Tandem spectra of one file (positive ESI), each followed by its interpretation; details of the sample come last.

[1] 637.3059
[m_z 337.0248 int 7 ion C11H15O8P2+ | m_z 393.0876 int 15 ion C15H23O8P2+ | m_z 469.1200 int 4 | m_z 525.1821 int 37 ion C25H35O8P2+ | m_z 581.2444 int 100 ion C29H43O8P2+ | m_z 637.3079 int 12 ion precursor]
ID: Ion formula probably C33H51O8P2+. Another ion of the same compound would help confirm this. RT = 480 s

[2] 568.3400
[m_z 104.1071 int 40 ion C5H14NO+ | m_z 146.9823 int 5 ion C2H5NaO4P+ | m_z 509.2650 int 100 ion C25H43NaO7P+ | m_z 568.3393 int 14 ion precursor]
ID: Likely formula C28H52NO7P ([M+Na]+, ion C28H52NNaO7P+). Likely class: Glycerophospholipids. RT = 439 s

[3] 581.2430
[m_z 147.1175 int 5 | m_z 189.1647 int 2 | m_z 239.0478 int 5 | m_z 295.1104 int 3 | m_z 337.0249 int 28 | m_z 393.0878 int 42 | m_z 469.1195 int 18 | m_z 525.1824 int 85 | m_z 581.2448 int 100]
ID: Precursor loses C4H8 to 525.1824. By mass alone: 147.1175 C11H15+. Formula candidates: C23H42NaO15+ 0.22. RT = 485 s

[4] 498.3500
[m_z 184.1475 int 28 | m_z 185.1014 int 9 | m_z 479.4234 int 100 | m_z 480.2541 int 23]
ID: Ion formula probably C24H51NO7P+. What was isolated is the M+2 isotope of that ion. RT = 449 s

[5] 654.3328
[m_z 184.0741 int 12 ion C5H15NO4P+ | m_z 208.0692 int 3 | m_z 211.9449 int 3 | m_z 258.1934 int 3 | m_z 260.1264 int 3 | m_z 337.0234 int 5 ion C11H15O8P2+ | m_z 369.1833 int 11 ion C19H30O5P+ | m_z 381.7245 int 3 | m_z 393.0874 int 9 ion C15H23O8P2+ | m_z 408.4051 int 3 | m_z 439.1220 int 3 | m_z 454.3615 int 3 | m_z 476.0205 int 3 | m_z 523.0491 int 2 | m_z 525.1799 int 20 ion C25H35O8P2+ | m_z 542.2097 int 4 | m_z 550.8791 int 3 | m_z 581.2442 int 100 ion C29H43O8P2+ | m_z 598.2717 int 14 ion C29H46NO8P2+ | m_z 637.3079 int 40 ion C33H51O8P2+ | m_z 654.3323 int 13 ion precursor]
ID: Ion formula probably C33H54NO8P2+. RT = 474 s.
Chance of each structure for C33H50O8P2 [M+NH4]+: 33% CC(C)(C)c1ccc(OP2(=O)OCC3(CO2)COP(=O)(Oc2ccc(C(C)(C)C)cc2C(C)(C)C)OC3)c(C(C)(C)C)c1; 67% not listed

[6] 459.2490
[m_z 146.9823 int 24 ion C2H5NaO4P+ | m_z 176.9931 int 1 | m_z 257.2471 int 1 | m_z 313.2749 int 18 ion C19H37O3+ | m_z 335.2588 int 1 | m_z 415.2231 int 3 | m_z 459.2499 int 100 ion precursor]
ID: Tentatively C=COP(=O)(O)OCC(O)COC(=O)CCCCCCCCCCCCCCC or a related isomer (C21H41O7P, [M+Na]+). RT = 456 s.
Chance of each structure for C21H41O7P [M+Na]+: 25% C=COP(=O)(O)OCC(O)COC(=O)CCCCCCCCCCCCCCC; 10% CCCCCCCCCCCCCCCC(=O)OCC(O)COP1(=O)OCCO1 (in silico); 65% not listed

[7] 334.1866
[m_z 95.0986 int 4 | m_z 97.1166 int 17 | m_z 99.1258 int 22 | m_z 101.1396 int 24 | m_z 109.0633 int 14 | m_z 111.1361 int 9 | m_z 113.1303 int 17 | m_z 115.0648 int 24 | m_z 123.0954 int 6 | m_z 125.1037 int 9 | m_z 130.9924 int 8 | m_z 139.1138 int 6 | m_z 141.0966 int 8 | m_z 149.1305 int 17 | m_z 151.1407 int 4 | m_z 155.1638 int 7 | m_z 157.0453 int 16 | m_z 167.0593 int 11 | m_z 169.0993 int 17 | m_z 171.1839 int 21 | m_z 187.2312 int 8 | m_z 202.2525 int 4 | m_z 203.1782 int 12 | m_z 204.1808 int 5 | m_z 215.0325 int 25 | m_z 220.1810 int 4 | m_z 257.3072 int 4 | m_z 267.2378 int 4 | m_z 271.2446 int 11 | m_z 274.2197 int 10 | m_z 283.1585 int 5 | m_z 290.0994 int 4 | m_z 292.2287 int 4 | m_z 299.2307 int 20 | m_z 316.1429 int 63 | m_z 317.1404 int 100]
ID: The ion is C15H28NO7+. A better scan would help confirm this. RT = 448 s

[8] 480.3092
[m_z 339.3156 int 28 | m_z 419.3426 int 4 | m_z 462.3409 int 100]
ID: Ion formula probably C23H47NO7P+. A better scan would help confirm this. Some main peaks are unassigned, so the spectrum may be mixed. RT = 482 s

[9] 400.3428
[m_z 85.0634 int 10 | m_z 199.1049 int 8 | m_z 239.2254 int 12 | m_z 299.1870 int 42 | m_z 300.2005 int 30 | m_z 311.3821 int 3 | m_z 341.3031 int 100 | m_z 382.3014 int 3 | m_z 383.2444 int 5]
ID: Ion formula probably C23H46NO4+. RT = 436 s

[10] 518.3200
[m_z 146.9824 int 66 ion C2H5NaO4P+ | m_z 313.2751 int 40 ion C19H37O3+ | m_z 314.2784 int 3 | m_z 335.2570 int 3 | m_z 459.2501 int 100 ion C21H41NaO7P+ | m_z 460.2529 int 10 | m_z 518.3237 int 35 ion precursor]
ID: Tentatively the lipid LPC 16:0 (C24H50NO7P, [M+Na]+). RT = 433 s

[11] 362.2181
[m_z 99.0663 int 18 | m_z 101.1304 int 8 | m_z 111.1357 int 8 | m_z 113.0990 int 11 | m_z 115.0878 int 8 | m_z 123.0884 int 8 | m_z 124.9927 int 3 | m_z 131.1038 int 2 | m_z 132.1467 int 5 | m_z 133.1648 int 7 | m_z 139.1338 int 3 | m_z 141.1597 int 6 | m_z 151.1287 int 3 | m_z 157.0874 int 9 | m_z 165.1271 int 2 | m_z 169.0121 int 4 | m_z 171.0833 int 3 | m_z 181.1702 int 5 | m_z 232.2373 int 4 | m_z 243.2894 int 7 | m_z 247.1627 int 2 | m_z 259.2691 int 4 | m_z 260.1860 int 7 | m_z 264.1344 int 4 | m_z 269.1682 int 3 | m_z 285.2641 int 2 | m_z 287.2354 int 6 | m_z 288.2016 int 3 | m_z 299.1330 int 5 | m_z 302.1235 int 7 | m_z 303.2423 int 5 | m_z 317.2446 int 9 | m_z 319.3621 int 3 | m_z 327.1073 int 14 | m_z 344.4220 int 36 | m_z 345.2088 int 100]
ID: The ion is C17H32NO7+. A better scan would help confirm this. Some main peaks are unassigned, so the spectrum may be mixed. RT = 447 s

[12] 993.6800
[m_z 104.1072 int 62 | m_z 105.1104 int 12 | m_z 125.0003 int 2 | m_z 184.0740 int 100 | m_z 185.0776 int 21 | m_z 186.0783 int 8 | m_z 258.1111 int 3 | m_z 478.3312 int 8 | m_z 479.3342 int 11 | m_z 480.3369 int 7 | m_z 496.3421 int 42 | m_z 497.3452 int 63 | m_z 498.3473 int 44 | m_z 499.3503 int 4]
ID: Ion formula probably C48H101N2O14P2+. What was isolated is the M+2 isotope of that ion. RT = 453 s

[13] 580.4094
[m_z 97.0650 int 23 ion C6H9O+ | m_z 99.0443 int 16 ion C5H7O2+ | m_z 104.1068 int 55 ion C5H14NO+ | m_z 113.0593 int 15 ion C6H9O2+ | m_z 123.0806 int 13 ion C8H11O+ | m_z 128.9288 int 11 | m_z 146.9721 int 9 | m_z 155.8846 int 10 | m_z 180.8196 int 12 | m_z 184.0740 int 100 ion C5H15NO4P+ | m_z 210.7841 int 10 | m_z 241.0363 int 12 | m_z 259.9252 int 11 | m_z 275.7978 int 12 | m_z 283.2500 int 10 | m_z 325.2773 int 11 | m_z 337.0248 int 20 | m_z 355.1344 int 10 | m_z 393.0868 int 20 | m_z 501.9214 int 10 | m_z 521.2255 int 11 | m_z 522.3592 int 26 ion C26H53NO7P+ | m_z 524.2457 int 17 | m_z 569.9313 int 10]
ID: Ion formula probably C28H59N3O7P+. A better scan would help confirm this. RT = 469 s

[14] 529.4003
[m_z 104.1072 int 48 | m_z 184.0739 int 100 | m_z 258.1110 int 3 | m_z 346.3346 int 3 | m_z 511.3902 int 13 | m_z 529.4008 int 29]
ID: Precursor loses H2O to 511.3902. By mass alone: 104.1072 C5H14NO+. Often a marker: 104.1072 (choline); isomers are possible. Formula candidates: C25H58N2O7P+ 0.12. RT = 463 s

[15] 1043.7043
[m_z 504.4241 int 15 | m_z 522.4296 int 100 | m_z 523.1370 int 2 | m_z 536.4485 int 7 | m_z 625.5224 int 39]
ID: The ion is C52H105N2O14P2+. A better scan would help confirm this. Some main peaks are unassigned, so the spectrum may be mixed. RT = 468 s

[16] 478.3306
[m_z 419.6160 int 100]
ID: The ion is C24H49NO6P+. A better scan would help confirm this. RT = 450 s

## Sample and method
MS platform: LTQ Velos ETD
Study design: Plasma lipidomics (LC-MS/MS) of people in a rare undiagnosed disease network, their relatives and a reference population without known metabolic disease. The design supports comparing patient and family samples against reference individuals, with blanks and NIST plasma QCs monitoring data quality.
Method: LC-MS/MS lipidomics positive mode
Run type: pooled QC
Study: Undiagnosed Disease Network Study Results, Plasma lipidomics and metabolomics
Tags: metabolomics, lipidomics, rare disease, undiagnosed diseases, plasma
